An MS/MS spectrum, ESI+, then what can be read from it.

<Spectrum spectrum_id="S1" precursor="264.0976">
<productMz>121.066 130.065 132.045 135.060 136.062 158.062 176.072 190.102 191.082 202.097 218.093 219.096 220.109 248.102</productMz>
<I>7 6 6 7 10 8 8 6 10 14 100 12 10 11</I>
<annotation>"" "C9H8N+ (loss of C3H6N2O4)" "C8H6NO+ (loss of C4H8N2O3)" "" "" "" "" "" "C10H11N2O2+ (loss of C2H3NO2)" "C11H12N3O+ (loss of CH2O3)" "C11H12N3O2+ (loss of CH2O2)" "" "C11H14N3O2+ (loss of CO2)" ""</annotation>
</Spectrum>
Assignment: Ion C12H14N3O4+, likely [M+H]+ of C12H13N3O4; structure open. tR 0.6 min.

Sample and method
Source given for the study: food metagenome
MS platform: maXis
Preparation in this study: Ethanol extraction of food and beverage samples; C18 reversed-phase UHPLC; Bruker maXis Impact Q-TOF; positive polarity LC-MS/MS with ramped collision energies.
Extract: ethanol
Method: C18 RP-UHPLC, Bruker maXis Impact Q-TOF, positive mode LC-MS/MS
Material: food and beverage
Dataset: Global Foodomics dataset 3500
